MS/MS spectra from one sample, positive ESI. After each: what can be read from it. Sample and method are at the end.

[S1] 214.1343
strong (>30%): 214.134 [C13H16N3+ precursor] 197.108 [C13H13N2+]
medium (5-30%): 144.080 [C10H10N+] 143.075 91.053 [C7H7+] 105.068 168.078 155.083 180.078 170.095 153.071 157.093
weak (<5%): 172.110
ID: Likely formula C13H15N3 ([M+H]+, ion C13H16N3+). (p = 0.81). Elutes at 3.7 min.

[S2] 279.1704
strong (>30%): 120.081 [C8H10N+]
medium (5-30%): 103.054 [C8H7+] 205.050 277.191 251.057 177.055 [C10H9O3+] 134.098 127.038 151.039 [C8H7O3+] 152.107 [C9H14NO+] 178.087 [C10H12NO2+] 145.019 250.048 233.083 121.083 148.111 175.078 133.028 [C8H5O2+] 163.037 161.021 154.124 86.094 223.142 81.069 [C6H9+] 178.049
weak (<5%): 211.109 135.092 [C8H11N2+] 167.074
ID: Likely formula C15H22N2O3 ([M+H]+, ion C15H23N2O3+). Class: Carboxylic acids and derivatives. (p = 0.90). Elutes at 3.8 min.

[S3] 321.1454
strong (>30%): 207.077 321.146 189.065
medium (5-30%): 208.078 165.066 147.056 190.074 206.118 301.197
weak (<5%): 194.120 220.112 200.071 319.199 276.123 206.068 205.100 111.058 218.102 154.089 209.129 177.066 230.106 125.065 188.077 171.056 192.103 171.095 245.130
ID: Ranked ion formulas (unconfirmed): C16H21N2O5+ (score 0.20, explains 64%). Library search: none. Elutes at 3.8 min.

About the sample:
Source given for the study: food metagenome
Acquired on: maXis
Preparation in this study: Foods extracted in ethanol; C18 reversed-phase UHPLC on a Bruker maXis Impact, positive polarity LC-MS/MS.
Sample: material: food; dose: 1x dilution; extract: ethanol; method: C18 RP-UHPLC, positive mode, maXis Impact
Study: FOOD Project - Plate 1
